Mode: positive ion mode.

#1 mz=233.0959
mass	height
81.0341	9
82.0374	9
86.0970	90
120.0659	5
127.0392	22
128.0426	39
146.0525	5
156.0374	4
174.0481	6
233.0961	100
By mass alone: 127.0392 C6H7O3+, 120.0659 C4H10NO3+, 86.0970 C5H12N+, 81.0341 C5H5O+. Commonly read as 86.0970 (leucine or isoleucine immonium), though other structures fit. No confident formula. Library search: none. RT 0.9 min.

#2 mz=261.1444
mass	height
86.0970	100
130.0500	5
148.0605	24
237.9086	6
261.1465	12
Likely Leu-Glu, CC(C)CC(N)C(=O)NC(CCC(=O)O)C(=O)O or a close isomer (C11H20N2O5, [M+H]+). Likely class: Carboxylic acids and derivatives. (p = 0.88). RT 1.0 min.
Peak formulas, by exact mass: 86.0970 C5H12N+ | 130.0500 C5H8NO3+ | 148.0605 C5H10NO4+ | 261.1465 precursor
Structure candidates for C11H20N2O5 [M+H]+, most likely first: 0.88 Leu-Glu, CC(C)CC(N)C(=O)NC(CCC(=O)O)C(=O)O | 0.12 not listed

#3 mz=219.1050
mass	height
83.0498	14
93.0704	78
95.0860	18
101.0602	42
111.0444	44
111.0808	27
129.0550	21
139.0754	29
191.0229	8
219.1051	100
Best ion formula, uncertain: C10H19O3S+. The call may need more than this one scan. (p = 0.70). RT 1.2 min.
Peak formulas, by exact mass: 83.0498 C5H7O+ | 93.0704 C7H9+ | 95.0860 C7H11+ | 101.0602 C5H9O2+ | 111.0444 C6H7O2+ | 111.0808 C7H11O+ | 129.0550 C6H9O3+ (C4H10S lost) | 139.0754 C8H11O2+ (C2H8OS lost) | 219.1051 precursor

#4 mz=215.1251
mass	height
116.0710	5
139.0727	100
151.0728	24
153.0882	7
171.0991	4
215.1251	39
[M+H]+ of C7H14N6O2; a weak lead is 2-N,4-N-bis(methoxymethyl)-1,3,5-triazine-2,4,6-triamine, COCNc1nc(N)nc(NCOC)n1 or something close to it. (p = 0.51). RT 1.6 min.
Structure candidates for C7H14N6O2 [M+H]+, most likely first: 0.30 2-N,2-N-bis(methoxymethyl)-1,3,5-triazine-2,4,6-triamine, COCN(COC)c1nc(N)nc(N)n1 | 0.30 2-N,4-N-bis(methoxymethyl)-1,3,5-triazine-2,4,6-triamine, COCNc1nc(N)nc(NCOC)n1 | 0.40 not listed

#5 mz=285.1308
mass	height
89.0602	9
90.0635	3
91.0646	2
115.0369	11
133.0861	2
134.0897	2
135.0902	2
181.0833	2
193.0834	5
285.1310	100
Likely formula C12H22O6 ([M+Na]+, ion C12H22NaO6+). (p = 0.78). RT 2.8 min.
Peak formulas, by exact mass: 89.0602 C4H9O2+ | 115.0369 C3H8NaO3+ | 133.0861 C6H13O3+ | 181.0833 C8H14NaO3+ | 193.0834 C9H14NaO3+ (C3H8O3 lost) | 285.1310 precursor
Structure candidates for C12H22O6 [M+Na]+, most likely first: 0.30 Etoglucid, C(COCCOCC1CO1)OCCOCC1CO1 | 0.70 not listed

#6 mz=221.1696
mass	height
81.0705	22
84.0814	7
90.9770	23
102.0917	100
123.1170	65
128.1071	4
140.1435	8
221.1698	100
By mass alone: 102.0917 C5H12NO+. No confident formula. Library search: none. RT 2.9 min.

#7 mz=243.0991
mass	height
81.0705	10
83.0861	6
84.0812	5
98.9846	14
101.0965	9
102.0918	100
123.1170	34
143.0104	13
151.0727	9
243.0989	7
By mass alone: 123.1170 C9H15+, 102.0918 C5H12NO+, 101.0965 C6H13O+, 83.0861 C6H11+, 81.0705 C6H9+. No confident formula. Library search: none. RT 2.9 min.

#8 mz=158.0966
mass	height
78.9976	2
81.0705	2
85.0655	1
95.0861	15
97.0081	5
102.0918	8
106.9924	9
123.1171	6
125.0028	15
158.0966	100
Best ion formula, uncertain: C11H12N+. RT 3.1 min.

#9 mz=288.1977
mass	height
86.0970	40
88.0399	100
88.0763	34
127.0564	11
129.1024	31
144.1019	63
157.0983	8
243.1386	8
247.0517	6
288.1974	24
By mass alone: 144.1019 C7H14NO2+, 88.0763 C4H10NO+, 88.0399 C3H6NO2+, 86.0970 C5H12N+. Commonly read as 86.0970 (leucine or isoleucine immonium), though other structures fit. No confident formula. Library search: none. RT 3.2 min.

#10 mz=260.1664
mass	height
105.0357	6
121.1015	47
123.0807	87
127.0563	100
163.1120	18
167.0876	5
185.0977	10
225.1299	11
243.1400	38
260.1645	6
Best ion formula, uncertain: C16H22NO2+. RT 3.2 min.

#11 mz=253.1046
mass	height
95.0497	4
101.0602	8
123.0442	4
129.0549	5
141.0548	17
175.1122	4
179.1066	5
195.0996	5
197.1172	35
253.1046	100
Best ion formula, uncertain: C11H18NaO5+. (p = 0.60). RT 3.4 min.
Peak formulas, by exact mass: 95.0497 C6H7O+ | 101.0602 C5H9O2+ | 123.0442 C7H7O2+ | 129.0549 C6H9O3+ | 141.0548 C7H9O3+ | 179.1066 C11H15O2+ (H3NaO3 lost) | 195.0996 C9H16NaO3+ (C2H2O2 lost) | 253.1046 precursor

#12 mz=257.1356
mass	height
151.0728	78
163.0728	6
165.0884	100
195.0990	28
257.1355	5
Best ion formula, uncertain: C9H17N6O3+. (p = 0.64). RT 3.5 min.
Peak formulas, by exact mass: 163.0728 C6H7N6+ (C3H10O3 lost) | 165.0884 C6H9N6+ (C3H8O3 lost) | 195.0990 C7H11N6O+ (C2H6O2 lost) | 257.1355 precursor
Structure candidates for C9H16N6O3 [M+H]+, most likely first: 0.11 COCNc1nc(NCC=O)nc(NCOC)n1 | 0.05 N-[4,6-bis(methoxymethylamino)-1,3,5-triazin-2-yl]acetamide, COCNc1nc(NCOC)nc(NC(C)=O)n1 | 0.84 not listed

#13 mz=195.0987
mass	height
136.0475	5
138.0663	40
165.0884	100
Mass differences fit CH2O to 165.0884. Candidate ion formulas, none certain: C7H11N6O+, score 0.50. If right, neutral C7H10N6O, [M+H]+. Under C7H11N6O+: peaks explained: 165.0884 C6H9N6+, 138.0663 C6H8N3O+. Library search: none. RT 3.5 min.

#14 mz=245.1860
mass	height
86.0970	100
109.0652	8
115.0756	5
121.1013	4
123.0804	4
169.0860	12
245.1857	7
[M+H]+ of C12H24N2O3; a weak lead is Leucylleucine, CC(C)CC(N)C(=O)NC(CC(C)C)C(=O)O or something close to it. Likely class: Carboxylic acids and derivatives. (p = 0.67). RT 3.5 min.
Peak formulas, by exact mass: 86.0970 C5H12N+ | 109.0652 C7H9O+ | 115.0756 C6H11O2+ | 121.1013 C9H13+ | 123.0804 C8H11O+ | 245.1857 precursor

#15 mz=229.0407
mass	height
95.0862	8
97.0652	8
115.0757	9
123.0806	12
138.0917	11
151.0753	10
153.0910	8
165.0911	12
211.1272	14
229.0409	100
No confident formula. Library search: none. RT 3.8 min.

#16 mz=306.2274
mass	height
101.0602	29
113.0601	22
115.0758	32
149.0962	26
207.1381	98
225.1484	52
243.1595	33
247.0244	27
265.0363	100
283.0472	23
Best ion formula, uncertain: C15H32NO5+. The call may need more than this one scan. (p = 0.60). RT 3.9 min.
Peak formulas, by exact mass: 101.0602 C5H9O2+ | 113.0601 C6H9O2+ | 115.0758 C6H11O2+ | 149.0962 C10H13O+ | 207.1381 C13H19O2+ (C2H13NO3 lost) | 225.1484 C13H21O3+ (C2H11NO2 lost) | 243.1595 C13H23O4+ (C2H9NO lost)

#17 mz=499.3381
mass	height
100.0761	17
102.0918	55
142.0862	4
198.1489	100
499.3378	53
Candidate ion formulas, none certain: C26H47N2O7+, score 0.67. Under C26H47N2O7+: fragments: 198.1489 C11H20NO2+, 142.0862 C7H12NO2+, 102.0918 C5H12NO+, 100.0761 C5H10NO+. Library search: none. RT 4.0 min.

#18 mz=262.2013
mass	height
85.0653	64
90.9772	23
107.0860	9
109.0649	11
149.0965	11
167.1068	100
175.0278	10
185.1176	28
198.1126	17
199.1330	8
Likely formula C13H24O4 ([M+NH4]+, ion C13H28NO4+). (p = 0.84). RT 4.1 min.
Peak formulas, by exact mass: 85.0653 C5H9O+ | 107.0860 C8H11+ | 109.0649 C7H9O+ | 149.0965 C10H13O+ | 167.1068 C10H15O2+ (C3H13NO2 lost) | 185.1176 C10H17O3+ (C3H11NO lost) | 199.1330 C11H19O3+ (C2H9NO lost)

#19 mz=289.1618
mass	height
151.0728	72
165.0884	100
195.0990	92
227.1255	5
Composition C10H21N6O4+; not identified further. (p = 0.95). RT 4.4 min.
Peak formulas, by exact mass: 195.0990 C7H11N6O+ (C3H10O3 lost) | 227.1255 C8H15N6O2+ (C2H6O2 lost)

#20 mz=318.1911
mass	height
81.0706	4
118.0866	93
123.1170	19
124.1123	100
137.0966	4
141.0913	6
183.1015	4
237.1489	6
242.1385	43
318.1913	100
Best ion formula, uncertain: C15H28NO6+. (p = 0.51). RT 4.5 min.
Peak formulas, by exact mass: 81.0706 C6H9+ | 118.0866 C5H12NO2+ | 123.1170 C9H15+ | 124.1123 C8H14N+ | 137.0966 C9H13O+ | 141.0913 C8H13O2+ | 183.1015 C10H15O3+ | 237.1489 C14H21O3+ (CH7NO3 lost) | 242.1385 C12H20NO4+ (C3H8O2 lost) | 318.1913 precursor

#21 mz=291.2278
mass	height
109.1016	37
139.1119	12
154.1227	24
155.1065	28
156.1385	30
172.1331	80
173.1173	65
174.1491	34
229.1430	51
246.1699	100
Likely formula C14H27NO4 ([M+NH4]+, ion C14H31N2O4+). (p = 0.77). RT 4.6 min.
Peak formulas, by exact mass: 109.1016 C8H13+ | 139.1119 C9H15O+ | 154.1227 C9H16NO+ | 155.1065 C9H15O2+ | 156.1385 C9H18NO+ | 172.1331 C9H18NO2+ | 173.1173 C9H17O3+ | 174.1491 C9H20NO2+ | 246.1699 C12H24NO4+ (C2H7N lost)

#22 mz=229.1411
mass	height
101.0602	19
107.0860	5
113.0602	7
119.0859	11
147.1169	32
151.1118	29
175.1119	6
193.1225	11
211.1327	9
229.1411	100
Likely formula C10H22O4 ([M+Na]+, ion C10H22NaO4+). Likely class: Organooxygen compounds. This ion alone may not settle the call. (p = 0.91). RT 4.6 min.
Peak formulas, by exact mass: 101.0602 C5H9O2+ | 107.0860 C8H11+ | 113.0602 C6H9O2+ | 119.0859 C9H11+ | 151.1118 C10H15O+ (H7NaO3 lost) | 229.1411 precursor

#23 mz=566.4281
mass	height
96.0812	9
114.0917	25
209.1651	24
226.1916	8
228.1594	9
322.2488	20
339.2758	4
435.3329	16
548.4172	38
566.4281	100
[M+H]+ of C30H55N5O5; best candidate, uncertain: O=C1CCCCCNC(=O)CCCCCNC(=O)CCCCCNC(=O)CCCCCNC(=O)CCCCCN1. (p = 0.58). RT 4.9 min.
Peak formulas, by exact mass: 96.0812 C6H10N+ | 114.0917 C6H12NO+ | 209.1651 C12H21N2O+ | 226.1916 C12H24N3O+ | 228.1594 C12H22NO3+ | 322.2488 C18H32N3O2+ | 339.2758 C18H35N4O2+ | 435.3329 C24H43N4O3+ | 548.4172 C30H54N5O4+ (H2O lost) | 566.4281 precursor
Structure candidates for C30H55N5O5 [M+H]+, most likely first: 0.58 O=C1CCCCCNC(=O)CCCCCNC(=O)CCCCCNC(=O)CCCCCNC(=O)CCCCCN1 | 0.42 not listed

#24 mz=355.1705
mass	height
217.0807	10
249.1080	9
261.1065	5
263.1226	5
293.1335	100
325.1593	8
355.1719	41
Best ion formula, uncertain: C12H24N6NaO5+. (p = 0.67). RT 4.9 min.
Peak formulas, by exact mass: 217.0807 C6H14N2NaO5+ | 249.1080 C8H14N6NaO2+ | 263.1226 C9H16N6NaO2+ (C3H8O3 lost) | 293.1335 C10H18N6NaO3+ (C2H6O2 lost) | 325.1593 C11H22N6NaO4+ (CH2O lost) | 355.1719 precursor
Structure candidates for C12H24N6O5 [M+Na]+, most likely first: 0.20 COCN(COC)c1nc(NCO)nc(N(COC)COC)n1 | 0.15 COCNc1nc(N(CO)COC)nc(N(COC)COC)n1 | 0.65 not listed

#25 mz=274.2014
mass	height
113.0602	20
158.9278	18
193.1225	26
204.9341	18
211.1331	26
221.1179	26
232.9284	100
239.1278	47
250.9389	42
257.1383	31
Composition C14H28NO4+; not identified further. This scan alone may not settle the call. Much of the strong signal is not assigned to this ion. RT 5.3 min.

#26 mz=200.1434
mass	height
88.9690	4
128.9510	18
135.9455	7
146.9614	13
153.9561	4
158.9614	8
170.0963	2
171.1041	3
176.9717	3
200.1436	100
Likely inorganic or metal-containing ion. (p = 0.80). RT 5.4 min.

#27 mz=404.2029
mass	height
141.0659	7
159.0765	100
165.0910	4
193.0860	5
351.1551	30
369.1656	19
Best ion formula, uncertain: C17H30N3O8+. This ion alone may not settle the call. (p = 0.71). RT 5.6 min.
Peak formulas, by exact mass: 141.0659 C6H9N2O2+ | 159.0765 C6H11N2O3+ | 165.0910 C10H13O2+ | 193.0860 C11H13O3+ | 351.1551 C17H23N2O6+ (2 H2O + NH3 lost) | 369.1656 C17H25N2O7+ (H2O + NH3 lost)

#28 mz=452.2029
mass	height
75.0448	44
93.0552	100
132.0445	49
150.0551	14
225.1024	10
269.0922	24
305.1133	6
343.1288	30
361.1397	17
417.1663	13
Likely formula C21H26N2O8 ([M+NH4]+, ion C21H30N3O8+). (p = 0.71). RT 5.7 min.
Peak formulas, by exact mass: 75.0448 C3H7O2+ | 93.0552 C3H9O3+ | 132.0445 C8H6NO+ | 150.0551 C8H8NO2+ | 225.1024 C14H13N2O+ | 305.1133 C15H17N2O5+ | 343.1288 C18H19N2O5+ | 361.1397 C18H21N2O6+ (C3H9NO2 lost) | 417.1663 C21H25N2O7+ (H2O + NH3 lost)
Structure candidates for C21H26N2O8 [M+NH4]+, most likely first: 0.19 O=C(Nc1ccc(Cc2ccc(NC(=O)OCC(O)CO)cc2)cc1)OCC(O)CO (in silico) | 0.81 not listed

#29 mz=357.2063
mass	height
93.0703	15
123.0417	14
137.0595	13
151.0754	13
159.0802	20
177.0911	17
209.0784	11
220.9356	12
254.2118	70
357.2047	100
By mass alone: 93.0703 C7H9+. No confident formula. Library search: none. RT 5.8 min.

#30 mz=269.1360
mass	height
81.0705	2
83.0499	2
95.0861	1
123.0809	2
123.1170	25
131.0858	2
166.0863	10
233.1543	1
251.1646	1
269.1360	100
Best ion formula, uncertain: C12H22NaO5+. This ion alone may not settle the call. (p = 0.68). RT 5.8 min.
Peak formulas, by exact mass: 81.0705 C6H9+ | 83.0499 C5H7O+ | 95.0861 C7H11+ | 123.0809 C8H11O+ | 123.1170 C9H15+ | 131.0858 C10H11+ | 269.1360 precursor

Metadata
Organism: Pseudo-nitzschia pungens
Acquired on: Q Exactive
Method: Q Exactive, positive mode, top5 DDA
Extract: 20% methanol
Material: cell extract
Project: Pseudonitzschia Cell Extracts 191228
Tags: Pseudo-Nitzschia, Metabolomics, GNPS
MassIVE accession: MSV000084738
